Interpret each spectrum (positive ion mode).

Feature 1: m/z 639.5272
# LOW (up to 8%)
133.0963 [C5H13N2O2+],159.0762 [C6H11N2O3+],369.3134 [C21H41N2O3+]
# MID (8 to 33%)
70.0647 [C4H8N+],352.2850 [C21H38NO3+]
# HIGH (over 33%)
115.0862 [C5H11N2O+],639.5319 [C37H71N2O6+ precursor]
ID: Likely formula C37H70N2O6 ([M+H]+, ion C37H71N2O6+). Confidence 0.90. Elutes at 17.9 min.

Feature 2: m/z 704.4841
# MID (8 to 33%)
81.0694 [C6H9+],83.0850 [C6H11+],97.1006 [C7H13+],109.1006 [C8H13+],121.1008 [C9H13+],123.1164 [C9H15+],135.1164 [C10H15+],137.1320 [C10H17+],237.2212 [C16H29O+],311.2579 [C19H35O3+]
# HIGH (over 33%)
95.0850 [C7H11+],563.5023 [C36H67O4+],564.5071,704.4874 [C37H71NO9P+ precursor]
ID: Best ion formula, uncertain: C37H71NO9P+. Confidence 0.89. Elutes at 17.9 min.

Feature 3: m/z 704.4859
# LOW (up to 8%)
69.0693 [C5H9+],280.2637 [C18H34NO+]
# MID (8 to 33%)
83.0848 [C6H11+],95.0848 [C7H11+],97.1005 [C7H13+],109.1008 [C8H13+],121.1008 [C9H13+],135.1160 [C10H15+],237.2205 [C16H29O+],294.2784 [C19H36NO+],311.2581 [C19H35O3+]
# HIGH (over 33%)
563.5023 [C36H67O4+],564.5059,704.4859 [C37H71NO9P+ precursor]
ID: Best ion formula, uncertain: C37H71NO9P+. Confidence 0.89. Elutes at 17.9 min.

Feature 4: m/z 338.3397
# LOW (up to 8%)
69.0694 [C5H9+],81.0693 [C6H9+],93.0694 [C7H9+],100.0754 [C5H10NO+],107.0849 [C8H11+],109.1007 [C8H13+],114.0908 [C6H12NO+],135.1164 [C10H15+],303.3045 [C22H39+ (loss of H2O + NH3)]
# MID (8 to 33%)
83.0851 [C6H11+],95.0852 [C7H11+],97.1006 [C7H13+],321.3147 [C22H41O+ (loss of NH3)]
# HIGH (over 33%)
338.3410 [C22H44NO+ precursor]
ID: Likely formula C22H43NO ([M+H]+, ion C22H44NO+). Confidence 0.94. Elutes at 17.9 min.

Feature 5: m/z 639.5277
# LOW (up to 8%)
159.0753 [C6H11N2O3+],333.2898 [C21H37N2O+]
# MID (8 to 33%)
70.0644 [C4H8N+],133.0963 [C5H13N2O2+],352.2838 [C21H38NO3+]
# HIGH (over 33%)
115.0857 [C5H11N2O+],639.5287 [C37H71N2O6+ precursor]
ID: Likely formula C37H70N2O6 ([M+H]+, ion C37H71N2O6+). Confidence 0.90. Elutes at 18.1 min.

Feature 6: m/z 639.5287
# LOW (up to 8%)
159.0760 [C6H11N2O3+],333.2899 [C21H37N2O+]
# MID (8 to 33%)
70.0644 [C4H8N+],133.0966 [C5H13N2O2+],352.2842 [C21H38NO3+]
# HIGH (over 33%)
115.0858 [C5H11N2O+],639.5294 [C37H71N2O6+ precursor]
ID: Likely formula C37H70N2O6 ([M+H]+, ion C37H71N2O6+). Likely class: Carboxylic acids and derivatives. Confidence 0.90. Elutes at 18.1 min.

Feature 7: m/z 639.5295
# LOW (up to 8%)
133.0966 [C5H13N2O2+],159.0755 [C6H11N2O3+]
# MID (8 to 33%)
70.0646 [C4H8N+],352.2851 [C21H38NO3+]
# HIGH (over 33%)
115.0862 [C5H11N2O+],639.5305 [C37H71N2O6+ precursor]
ID: Likely formula C37H70N2O6 ([M+H]+, ion C37H71N2O6+). Confidence 0.90. Elutes at 18.1 min.

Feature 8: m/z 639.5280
# LOW (up to 8%)
159.0758 [C6H11N2O3+]
# MID (8 to 33%)
70.0648 [C4H8N+],352.2846 [C21H38NO3+]
# HIGH (over 33%)
115.0861 [C5H11N2O+],639.5308 [C37H71N2O6+ precursor]
ID: Likely formula C37H70N2O6 ([M+H]+, ion C37H71N2O6+). A better scan would help confirm this. Confidence 0.85. Elutes at 18.4 min.

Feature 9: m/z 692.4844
# LOW (up to 8%)
155.0112,313.2740 [C19H37O3+]
# MID (8 to 33%)
81.0697 [C6H9+],95.0853 [C7H11+],97.1009 [C7H13+],109.1007 [C8H13+],123.1169 [C9H15+],137.1324 [C10H17+],211.2054 [C14H27O+],239.2369 [C16H31O+],285.2428 [C17H33O3+],552.5063
# HIGH (over 33%)
551.4673 [C34H63O5+],692.4858 [C36H71NO9P+ precursor]
ID: Best ion formula, uncertain: C36H71NO9P+. Confidence 0.60. Elutes at 18.7 min.

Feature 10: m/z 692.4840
# LOW (up to 8%)
111.1171 [C8H15+],137.1321 [C10H17+],313.2745 [C19H37O3+]
# MID (8 to 33%)
81.0694 [C6H9+],97.1003 [C7H13+],109.1010 [C8H13+],123.1162 [C9H15+],211.2055 [C14H27O+],239.2373 [C16H31O+],285.2426 [C17H33O3+],552.5062
# HIGH (over 33%)
95.0851 [C7H11+],551.4686 [C34H63O5+],692.4872 [C36H71NO9P+ precursor]
ID: Best ion formula, uncertain: C36H71NO9P+. Confidence 0.60. Elutes at 18.8 min.

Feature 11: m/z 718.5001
# LOW (up to 8%)
149.1327 [C11H17+],163.1483 [C12H19+],219.2122 [C16H27+],237.2217 [C16H29O+],280.2657 [C18H34NO+]
# MID (8 to 33%)
83.0853 [C6H11+],95.0852 [C7H11+],109.1013 [C8H13+],121.1012 [C9H13+],135.1163 [C10H15+],325.2737 [C20H37O3+]
# HIGH (over 33%)
577.4838 [C36H65O5+],718.5038 [C38H73NO9P+ precursor]
ID: Best ion formula, uncertain: C38H73NO9P+. Confidence 0.79. Elutes at 19.0 min.

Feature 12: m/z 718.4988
# LOW (up to 8%)
67.0538 [C5H7+],155.0104 [C3H8O5P+],233.2263 [C17H29+]
# MID (8 to 33%)
81.0696 [C6H9+],95.0851 [C7H11+],109.1012 [C8H13+],121.1003 [C9H13+],135.1168 [C10H15+],149.1322 [C11H17+],325.2725 [C20H37O3+]
# HIGH (over 33%)
577.4836 [C36H65O5+],718.5026 [C38H73NO9P+ precursor]
ID: Best ion formula, uncertain: C38H73NO9P+. Confidence 0.79. Elutes at 19.0 min.

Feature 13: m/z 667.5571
# LOW (up to 8%)
133.0973 [C5H13N2O2+],159.0758 [C6H11N2O3+]
# MID (8 to 33%)
70.0647 [C4H8N+],352.2846 [C21H38NO3+]
# HIGH (over 33%)
115.0862 [C5H11N2O+],667.5612 [C39H75N2O6+ precursor]
ID: Best ion formula, uncertain: C39H75N2O6+. Likely class: Carboxylic acids and derivatives. Confidence 0.67. Elutes at 19.2 min.

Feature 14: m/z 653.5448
# LOW (up to 8%)
159.0756 [C6H11N2O3+]
# MID (8 to 33%)
70.0647 [C4H8N+],352.2853 [C21H38NO3+]
# HIGH (over 33%)
115.0861 [C5H11N2O+],653.5456 [C38H73N2O6+ precursor]
ID: Likely formula C38H72N2O6 ([M+H]+, ion C38H73N2O6+). A better scan would help confirm this. Confidence 0.93. Elutes at 19.2 min.
Candidates for C38H72N2O6 [M+H]+, with the chance of each: CCCCCCCCCCCC(CC(=O)NC(CCCN)C(=O)O)OC(=O)CC(O)CCCCCCCC1CC1CCCCCC (in silico) (0.09); CCCCCCCCCCCC(CC(=O)NC(CCCN)C(=O)O)OC(=O)C(O)CCCCCCCCC1CC1CCCCCC (in silico) (0.05); something else (0.86)

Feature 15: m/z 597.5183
# LOW (up to 8%)
133.0973 [C5H13N2O2+],237.2199 [C16H29O+],369.3099 [C21H41N2O3+]
# MID (8 to 33%)
70.0648 [C4H8N+],352.2840 [C21H38NO3+]
# HIGH (over 33%)
115.0862 [C5H11N2O+],597.5190 [C35H69N2O5+ precursor]
ID: [M+H]+ of C35H68N2O5; a weak lead is 5-amino-2-(9-undecanoyloxynonadecanoylamino)pentanoic acid, CCCCCCCCCCC(=O)OC(CCCCCCCCCC)CCCCCCCC(=O)NC(CCCN)C(=O)O or something close to it. Confidence 0.53. Elutes at 19.2 min.

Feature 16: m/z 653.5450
# LOW (up to 8%)
133.0965 [C5H13N2O2+],159.0756 [C6H11N2O3+]
# MID (8 to 33%)
70.0647 [C4H8N+],352.2853 [C21H38NO3+]
# HIGH (over 33%)
115.0860 [C5H11N2O+],653.5443 [C38H73N2O6+ precursor]
ID: Likely formula C38H72N2O6 ([M+H]+, ion C38H73N2O6+). Likely class: Carboxylic acids and derivatives. A better scan would help confirm this. Confidence 0.93. Elutes at 19.2 min.
Candidates for C38H72N2O6 [M+H]+, with the chance of each: CCCCCCCCCCCC(CC(=O)NC(CCCN)C(=O)O)OC(=O)CC(O)CCCCCCCC1CC1CCCCCC (in silico) (0.09); CCCCCCCCCCCC(CC(=O)NC(CCCN)C(=O)O)OC(=O)C(O)CCCCCCCCC1CC1CCCCCC (in silico) (0.05); something else (0.86)

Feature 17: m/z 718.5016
# LOW (up to 8%)
149.1315 [C11H17+],155.0101 [C3H8O5P+],233.2262 [C17H29+],251.2359 [C17H31O+],294.2794 [C19H36NO+]
# MID (8 to 33%)
81.0695 [C6H9+],95.0853 [C7H11+],97.1005 [C7H13+],109.1007 [C8H13+],121.1002 [C9H13+],135.1163 [C10H15+],325.2729 [C20H37O3+]
# HIGH (over 33%)
577.4825 [C36H65O5+],718.5011 [C38H73NO9P+ precursor]
ID: Best ion formula, uncertain: C38H73NO9P+. Likely class: Glycerophospholipids. Confidence 0.87. Elutes at 19.3 min.

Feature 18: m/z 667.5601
# LOW (up to 8%)
133.0967 [C5H13N2O2+],159.0757 [C6H11N2O3+],333.2892 [C21H37N2O+],369.3103 [C21H41N2O3+]
# MID (8 to 33%)
70.0648 [C4H8N+],352.2845 [C21H38NO3+]
# HIGH (over 33%)
115.0859 [C5H11N2O+],667.5596 [C39H75N2O6+ precursor]
ID: Likely formula C39H74N2O6 ([M+H]+, ion C39H75N2O6+). Confidence 0.85. Elutes at 19.3 min.
Candidates for C39H74N2O6 [M+H]+, with the chance of each: CCCCCCC=CCCCCCCCC(O)CC(=O)OC(CCCCCCCCCCCCC)CC(=O)NC(CCCN)C(=O)O (in silico) (0.11); something else (0.89)

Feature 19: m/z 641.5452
# LOW (up to 8%)
159.0760 [C6H11N2O3+],333.2914 [C21H37N2O+]
# MID (8 to 33%)
70.0645 [C4H8N+],352.2848 [C21H38NO3+]
# HIGH (over 33%)
115.0865 [C5H11N2O+],641.5466 [C37H73N2O6+ precursor]
ID: Likely formula C37H72N2O6 ([M+H]+, ion C37H73N2O6+). Confidence 0.82. Elutes at 19.4 min.

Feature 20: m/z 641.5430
# LOW (up to 8%)
133.0970 [C5H13N2O2+],159.0764 [C6H11N2O3+]
# MID (8 to 33%)
70.0646 [C4H8N+],352.2857 [C21H38NO3+]
# HIGH (over 33%)
115.0863 [C5H11N2O+],641.5467 [C37H73N2O6+ precursor]
ID: Likely formula C37H72N2O6 ([M+H]+, ion C37H73N2O6+). Likely class: Carboxylic acids and derivatives. Confidence 0.82. Elutes at 19.4 min.

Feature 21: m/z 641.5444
# LOW (up to 8%)
159.0760 [C6H11N2O3+]
# MID (8 to 33%)
70.0649 [C4H8N+],133.0968 [C5H13N2O2+],352.2859 [C21H38NO3+]
# HIGH (over 33%)
115.0864 [C5H11N2O+],641.5469 [C37H73N2O6+ precursor]
ID: Likely formula C37H72N2O6 ([M+H]+, ion C37H73N2O6+). Confidence 0.82. Elutes at 19.5 min.

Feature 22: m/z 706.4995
# LOW (up to 8%)
123.1164 [C9H15+],137.1322 [C10H17+],155.0099 [C3H8O5P+],282.2804 [C18H36NO+],327.2550
# MID (8 to 33%)
81.0699 [C6H9+],95.0853 [C7H11+],109.1009 [C8H13+],239.2372 [C16H31O+],313.2743 [C19H37O3+],563.5040 [C36H67O4+]
# HIGH (over 33%)
565.4841 [C35H65O5+],706.5026 [C37H73NO9P+ precursor]
ID: Likely formula C37H72NO9P ([M+H]+, ion C37H73NO9P+). Confidence 0.94. Elutes at 19.5 min.

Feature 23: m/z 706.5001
# LOW (up to 8%)
111.1170 [C8H15+],155.0099 [C3H8O5P+]
# MID (8 to 33%)
81.0701 [C6H9+],95.0854 [C7H11+],97.1010 [C7H13+],109.1014 [C8H13+],123.1163 [C9H15+],239.2369 [C16H31O+],282.2798 [C18H36NO+],313.2743 [C19H37O3+],327.2534 [C19H35O4+],563.5042 [C36H67O4+]
# HIGH (over 33%)
565.4836 [C35H65O5+],706.5026 [C37H73NO9P+ precursor]
ID: Likely formula C37H72NO9P ([M+H]+, ion C37H73NO9P+). Confidence 0.94. Elutes at 19.5 min.

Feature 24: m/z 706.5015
# LOW (up to 8%)
123.1163 [C9H15+],137.1324 [C10H17+],155.0099 [C3H8O5P+],282.2798 [C18H36NO+],327.2538 [C19H35O4+]
# MID (8 to 33%)
83.0854 [C6H11+],95.0853 [C7H11+],97.1013 [C7H13+],109.1010 [C8H13+],239.2369 [C16H31O+],313.2741 [C19H37O3+],563.5055 [C36H67O4+]
# HIGH (over 33%)
565.4835 [C35H65O5+],706.5032 [C37H73NO9P+ precursor]
ID: [M+H]+ of C37H72NO9P; a weak lead is CCCCCCCCCCCCCCCC(=O)NCCOP(=O)(O)OCC(COC(=O)CCCCC)OC(=O)CCCCCCCCC or something close to it. Confidence 0.52. Elutes at 19.5 min.

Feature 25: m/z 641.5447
# LOW (up to 8%)
133.0970 [C5H13N2O2+],159.0766 [C6H11N2O3+],333.2901 [C21H37N2O+],369.3133 [C21H41N2O3+]
# MID (8 to 33%)
70.0648 [C4H8N+],352.2850 [C21H38NO3+]
# HIGH (over 33%)
115.0864 [C5H11N2O+],641.5477 [C37H73N2O6+ precursor]
ID: Likely formula C37H72N2O6 ([M+H]+, ion C37H73N2O6+). Likely class: Carboxylic acids and derivatives. Confidence 0.82. Elutes at 19.7 min.

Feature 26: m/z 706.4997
# MID (8 to 33%)
81.0699 [C6H9+],83.0854 [C6H11+],85.1011 [C6H13+],97.1012 [C7H13+],109.1012 [C8H13+],123.1173 [C9H15+],239.2372 [C16H31O+],257.2482 [C16H33O2+],282.2799 [C18H36NO+],327.2538 [C19H35O4+]
# HIGH (over 33%)
95.0856 [C7H11+],313.2741 [C19H37O3+],565.4841 [C35H65O5+],706.5029 [C37H73NO9P+ precursor]
ID: [M+H]+ of C37H72NO9P; a weak lead is CCCCCCCCCCCCCCCC(=O)NCCOP(=O)(O)OCC(COC(=O)CCCCC)OC(=O)CCCCCCCCC or something close to it. Confidence 0.52. Elutes at 19.7 min.

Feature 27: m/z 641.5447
# LOW (up to 8%)
133.0972 [C5H13N2O2+],159.0763 [C6H11N2O3+]
# MID (8 to 33%)
70.0651 [C4H8N+],352.2854 [C21H38NO3+]
# HIGH (over 33%)
115.0864 [C5H11N2O+],641.5471 [C37H73N2O6+ precursor]
ID: Likely formula C37H72N2O6 ([M+H]+, ion C37H73N2O6+). Likely class: Carboxylic acids and derivatives. Confidence 0.82. Elutes at 19.7 min.

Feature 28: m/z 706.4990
# MID (8 to 33%)
71.0854 [C5H11+],81.0698 [C6H9+],83.0852 [C6H11+],85.1011 [C6H13+],95.0855 [C7H11+],109.1011 [C8H13+],123.1167 [C9H15+],239.2371 [C16H31O+],257.2480 [C16H33O2+],282.2798 [C18H36NO+],313.2744 [C19H37O3+],327.2536 [C19H35O4+]
# HIGH (over 33%)
565.4838 [C35H65O5+],706.5028 [C37H73NO9P+ precursor]
ID: [M+H]+ of C37H72NO9P; a weak lead is CCCCCCCCCCCCCCCC(=O)NCCOP(=O)(O)OCC(COC(=O)CCCCC)OC(=O)CCCCCCCCC or something close to it. Confidence 0.52. Elutes at 19.7 min.

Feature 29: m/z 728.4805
# LOW (up to 8%)
239.2353 [C16H31O+]
# MID (8 to 33%)
120.9663,164.0080 [C2H8NNaO4P+],415.2243
# HIGH (over 33%)
728.4835 [C37H72NNaO9P+ precursor]
ID: Best ion formula, uncertain: C37H72NNaO9P+. Confidence 0.90. Elutes at 19.8 min.

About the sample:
Sample origin: Burkholderia multivorans
MS platform: impact II
Preparation in this study: Culture extracts by ethyl acetate or SPE, LC-MS/MS on a Bruker impact II QTOF, centroided mzXML, feature-based molecular networking with MZmine 2.
Run details: time: 24 h; strain: CF1; extract: ethyl acetate; medium: LB
Title: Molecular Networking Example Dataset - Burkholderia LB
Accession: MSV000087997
